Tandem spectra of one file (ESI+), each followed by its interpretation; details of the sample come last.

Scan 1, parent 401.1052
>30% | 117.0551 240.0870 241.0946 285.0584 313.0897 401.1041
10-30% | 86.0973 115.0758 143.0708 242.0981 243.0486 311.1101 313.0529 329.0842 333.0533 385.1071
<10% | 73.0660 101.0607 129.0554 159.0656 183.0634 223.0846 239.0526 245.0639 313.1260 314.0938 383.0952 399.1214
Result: Fragments with one fitting formula: 129.0554 C6H9O3+, 117.0551 C5H9O3+, 101.0607 C5H9O2+, 86.0973 C5H12N+, 73.0660 C4H9O+. No formula scored well. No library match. It comes off at 3.1 min.

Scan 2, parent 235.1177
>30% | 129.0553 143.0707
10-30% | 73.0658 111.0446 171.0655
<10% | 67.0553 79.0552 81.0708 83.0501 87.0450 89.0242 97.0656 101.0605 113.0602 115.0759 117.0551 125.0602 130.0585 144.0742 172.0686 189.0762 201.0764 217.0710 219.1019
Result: Neutral losses: C6H10O5 to 73.0658. Fragments: 171.0655 C8H11O4+, 129.0553 C6H9O3+, 111.0446 C6H7O2+, 73.0658 C4H9O+. Ion formula probably C10H19O6+. (p = 0.67). It comes off at 3.1 min.

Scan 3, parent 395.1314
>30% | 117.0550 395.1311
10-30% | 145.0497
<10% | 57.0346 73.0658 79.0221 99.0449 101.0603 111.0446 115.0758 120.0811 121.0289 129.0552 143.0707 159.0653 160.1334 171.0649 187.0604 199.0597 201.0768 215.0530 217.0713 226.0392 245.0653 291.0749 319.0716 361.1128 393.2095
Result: Main product ions: 145.0497 C6H9O4+, 117.0550 C5H9O3+. Ion formula probably C17H24NaO9+. (p = 0.56). It comes off at 3.1 min.

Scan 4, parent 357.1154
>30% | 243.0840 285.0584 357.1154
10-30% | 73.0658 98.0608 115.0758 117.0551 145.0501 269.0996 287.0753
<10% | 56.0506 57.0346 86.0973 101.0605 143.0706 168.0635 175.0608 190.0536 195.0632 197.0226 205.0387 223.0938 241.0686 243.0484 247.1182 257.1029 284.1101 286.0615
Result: Fragments with one fitting formula: 117.0551 C5H9O3+, 101.0605 C5H9O2+, 98.0608 C5H8NO+, 86.0973 C5H12N+, 73.0658 C4H9O+, 57.0346 C3H5O+. No formula scored well. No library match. It comes off at 3.1 min.

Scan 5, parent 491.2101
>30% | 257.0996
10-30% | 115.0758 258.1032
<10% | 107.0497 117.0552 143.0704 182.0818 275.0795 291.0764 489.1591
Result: Ion formula probably C20H36NaO12+. Another ion of the same compound would help confirm this. (p = 0.69). It comes off at 3.1 min.

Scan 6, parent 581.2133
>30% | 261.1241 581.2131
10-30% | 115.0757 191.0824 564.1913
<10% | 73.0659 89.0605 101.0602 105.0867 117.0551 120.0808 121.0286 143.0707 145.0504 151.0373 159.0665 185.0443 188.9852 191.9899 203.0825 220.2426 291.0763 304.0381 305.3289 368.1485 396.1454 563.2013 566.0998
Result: Neutral losses: NH3 to 564.1913. Fragments with one fitting formula: 120.0808 C8H10N+, 117.0551 C5H9O3+, 101.0602 C5H9O2+, 89.0605 C4H9O2+, 73.0659 C4H9O+. Formula candidates: C30H33N2O10+ 0.33. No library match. It comes off at 3.1 min.

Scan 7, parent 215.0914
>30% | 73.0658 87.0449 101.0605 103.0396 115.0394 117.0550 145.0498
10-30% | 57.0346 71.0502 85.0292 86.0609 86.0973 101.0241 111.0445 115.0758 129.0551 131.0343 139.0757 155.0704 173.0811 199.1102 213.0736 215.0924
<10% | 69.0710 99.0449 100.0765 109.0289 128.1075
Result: Neutral losses: C2H2O to 173.0811, C2H4O2 to 155.0704. Fragments with one fitting formula: 117.0550 C5H9O3+, 115.0394 C5H7O3+, 103.0396 C4H7O3+, 101.0605 C5H9O2+, 101.0241 C4H5O3+, 87.0449 C4H7O2+, 86.0609 C4H8NO+, 73.0658 C4H9O+. No formula scored well. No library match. It comes off at 3.1 min.

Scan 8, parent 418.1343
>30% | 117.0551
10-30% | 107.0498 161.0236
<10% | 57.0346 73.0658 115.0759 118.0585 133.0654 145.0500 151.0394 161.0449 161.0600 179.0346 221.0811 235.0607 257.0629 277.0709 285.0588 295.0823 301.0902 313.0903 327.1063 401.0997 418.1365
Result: Fragment formulas: 277.0709 C14H13O6+, 161.0236 C9H5O3+, 117.0551 C5H9O3+, 107.0498 C7H7O+. Ion formula probably C17H24NO11+. (p = 0.56). It comes off at 3.1 min.

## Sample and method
Organism or sample type: Fusarium fujikuroi
Mass spectrometer: Q Exactive
Study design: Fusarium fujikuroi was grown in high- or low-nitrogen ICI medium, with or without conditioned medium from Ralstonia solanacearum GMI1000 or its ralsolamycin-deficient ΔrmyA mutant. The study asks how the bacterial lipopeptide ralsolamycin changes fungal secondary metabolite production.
Material: culture extract
Medium: high-nitrogen ICI medium (60 mM NH4NO3)
Treatment: unconditioned medium control
Dataset: Fusarium
Repository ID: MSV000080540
